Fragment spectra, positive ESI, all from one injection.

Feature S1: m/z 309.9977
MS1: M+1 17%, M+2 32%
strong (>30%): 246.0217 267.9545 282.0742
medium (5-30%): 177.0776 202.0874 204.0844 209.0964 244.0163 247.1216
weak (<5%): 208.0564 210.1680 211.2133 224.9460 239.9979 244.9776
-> Reads as inorganic or metal-containing ion. A better scan would help confirm this. (p = 0.78). tR 113 s. Energy setting: 35.

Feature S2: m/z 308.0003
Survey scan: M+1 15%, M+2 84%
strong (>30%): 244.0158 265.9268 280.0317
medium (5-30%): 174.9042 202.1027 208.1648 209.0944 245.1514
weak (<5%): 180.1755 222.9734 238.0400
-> Reads as inorganic or metal-containing ion. A better scan would help confirm this. (p = 0.78). tR 115 s. Energy setting: 35.

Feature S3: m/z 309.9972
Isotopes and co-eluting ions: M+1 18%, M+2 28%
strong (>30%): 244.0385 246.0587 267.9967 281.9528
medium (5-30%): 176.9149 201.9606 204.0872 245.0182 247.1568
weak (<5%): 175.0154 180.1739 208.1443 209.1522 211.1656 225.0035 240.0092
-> Reads as inorganic or metal-containing ion. A better scan would help confirm this. (p = 0.78). tR 115 s. Energy setting: 35.

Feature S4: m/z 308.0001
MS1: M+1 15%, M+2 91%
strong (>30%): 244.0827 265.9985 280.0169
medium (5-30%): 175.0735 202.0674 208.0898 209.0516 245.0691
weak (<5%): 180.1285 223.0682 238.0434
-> Reads as inorganic or metal-containing ion. A better scan would help confirm this. (p = 0.78). tR 116 s. Energy setting: 35.

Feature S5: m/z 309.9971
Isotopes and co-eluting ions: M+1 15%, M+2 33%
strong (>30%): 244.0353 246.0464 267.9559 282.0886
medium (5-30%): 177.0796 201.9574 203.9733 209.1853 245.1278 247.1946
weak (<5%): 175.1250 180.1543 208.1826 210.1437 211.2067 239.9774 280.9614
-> Reads as inorganic or metal-containing ion. A better scan would help confirm this. (p = 0.78). tR 116 s. Energy setting: 35.

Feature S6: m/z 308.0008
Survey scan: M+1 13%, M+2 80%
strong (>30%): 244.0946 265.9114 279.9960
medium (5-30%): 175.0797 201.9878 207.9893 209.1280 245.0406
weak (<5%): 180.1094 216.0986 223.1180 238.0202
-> Reads as inorganic or metal-containing ion. A better scan would help confirm this. (p = 0.78). tR 118 s. Energy setting: 35.

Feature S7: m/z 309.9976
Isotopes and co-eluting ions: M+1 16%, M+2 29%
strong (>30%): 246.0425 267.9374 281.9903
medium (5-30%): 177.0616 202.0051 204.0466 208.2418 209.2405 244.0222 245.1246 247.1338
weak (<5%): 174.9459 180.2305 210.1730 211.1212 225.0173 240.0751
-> Reads as inorganic or metal-containing ion. A better scan would help confirm this. (p = 0.78). tR 118 s. Energy setting: 35.

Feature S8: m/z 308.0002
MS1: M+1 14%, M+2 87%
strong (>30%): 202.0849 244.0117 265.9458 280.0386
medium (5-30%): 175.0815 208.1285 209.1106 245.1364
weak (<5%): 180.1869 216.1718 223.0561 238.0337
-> Reads as inorganic or metal-containing ion. A better scan would help confirm this. (p = 0.78). tR 119 s. Energy setting: 35.

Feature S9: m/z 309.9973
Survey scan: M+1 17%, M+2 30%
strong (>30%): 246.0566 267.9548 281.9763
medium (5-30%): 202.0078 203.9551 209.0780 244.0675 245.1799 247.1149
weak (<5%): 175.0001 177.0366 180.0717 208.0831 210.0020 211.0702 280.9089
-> Reads as inorganic or metal-containing ion. A better scan would help confirm this. (p = 0.78). tR 120 s. Energy setting: 35.

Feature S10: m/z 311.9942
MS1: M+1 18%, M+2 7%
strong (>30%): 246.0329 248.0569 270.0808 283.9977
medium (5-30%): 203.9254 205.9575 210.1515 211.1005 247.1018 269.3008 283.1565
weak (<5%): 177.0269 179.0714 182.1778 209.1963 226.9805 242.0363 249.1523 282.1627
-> Reads as inorganic or metal-containing ion. A better scan would help confirm this. (p = 0.78). tR 120 s. Energy setting: 35.

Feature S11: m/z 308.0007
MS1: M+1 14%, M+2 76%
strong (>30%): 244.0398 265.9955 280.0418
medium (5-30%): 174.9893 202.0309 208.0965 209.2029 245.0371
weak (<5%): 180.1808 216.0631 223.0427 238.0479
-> Reads as inorganic or metal-containing ion. A better scan would help confirm this. (p = 0.78). tR 121 s. Energy setting: 35.

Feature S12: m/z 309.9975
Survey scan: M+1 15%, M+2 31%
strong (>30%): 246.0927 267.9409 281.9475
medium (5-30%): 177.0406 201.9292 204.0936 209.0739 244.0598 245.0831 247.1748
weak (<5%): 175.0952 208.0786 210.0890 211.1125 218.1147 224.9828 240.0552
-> Reads as inorganic or metal-containing ion. A better scan would help confirm this. (p = 0.78). tR 121 s. Energy setting: 35.

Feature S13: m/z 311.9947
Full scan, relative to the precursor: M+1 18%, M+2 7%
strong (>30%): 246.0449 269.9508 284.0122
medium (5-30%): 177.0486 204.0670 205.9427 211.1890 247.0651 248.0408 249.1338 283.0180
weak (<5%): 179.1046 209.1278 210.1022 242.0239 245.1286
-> Reads as inorganic or metal-containing ion. A better scan would help confirm this. (p = 0.78). tR 122 s. Energy setting: 35.

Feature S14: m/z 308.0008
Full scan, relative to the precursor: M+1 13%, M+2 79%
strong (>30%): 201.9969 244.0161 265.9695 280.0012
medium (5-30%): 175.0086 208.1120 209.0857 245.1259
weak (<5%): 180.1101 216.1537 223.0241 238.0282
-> Reads as inorganic or metal-containing ion. A better scan would help confirm this. (p = 0.78). tR 124 s. Energy setting: 35.

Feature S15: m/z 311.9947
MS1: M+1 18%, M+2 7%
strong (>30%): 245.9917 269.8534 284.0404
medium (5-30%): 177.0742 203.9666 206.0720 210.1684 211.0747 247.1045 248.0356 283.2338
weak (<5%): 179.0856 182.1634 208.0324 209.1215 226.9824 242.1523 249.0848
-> Reads as inorganic or metal-containing ion. A better scan would help confirm this. (p = 0.78). tR 125 s. Energy setting: 35.

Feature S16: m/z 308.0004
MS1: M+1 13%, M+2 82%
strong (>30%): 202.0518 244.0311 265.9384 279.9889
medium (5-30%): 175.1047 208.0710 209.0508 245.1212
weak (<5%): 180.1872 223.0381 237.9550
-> Reads as inorganic or metal-containing ion. A better scan would help confirm this. (p = 0.78). tR 126 s. Energy setting: 35.

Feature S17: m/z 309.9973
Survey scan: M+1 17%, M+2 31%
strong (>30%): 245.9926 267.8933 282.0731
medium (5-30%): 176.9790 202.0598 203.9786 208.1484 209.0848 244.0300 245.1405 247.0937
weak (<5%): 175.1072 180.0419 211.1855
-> Reads as inorganic or metal-containing ion. A better scan would help confirm this. (p = 0.78). tR 126 s. Energy setting: 35.

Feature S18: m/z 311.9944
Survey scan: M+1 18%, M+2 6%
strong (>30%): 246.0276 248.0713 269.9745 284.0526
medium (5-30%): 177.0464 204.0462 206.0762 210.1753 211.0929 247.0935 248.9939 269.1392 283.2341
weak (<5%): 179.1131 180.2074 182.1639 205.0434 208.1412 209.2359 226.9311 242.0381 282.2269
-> Reads as inorganic or metal-containing ion. A better scan would help confirm this. (p = 0.78). tR 126 s. Energy setting: 35.

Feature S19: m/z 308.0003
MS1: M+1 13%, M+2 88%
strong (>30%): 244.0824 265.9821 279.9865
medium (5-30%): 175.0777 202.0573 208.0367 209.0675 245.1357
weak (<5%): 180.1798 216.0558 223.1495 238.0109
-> Reads as inorganic or metal-containing ion. A better scan would help confirm this. (p = 0.78). tR 127 s. Energy setting: 35.

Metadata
Study organism: Brassica oleracea var. capitata
Instrument: LTQ-FT (Thermo Fisher Scientific)
Sample metadata: cultivar: Kinkei201gou; tissue: leaf; organism: Brassica oleracea var. capitata
Dataset: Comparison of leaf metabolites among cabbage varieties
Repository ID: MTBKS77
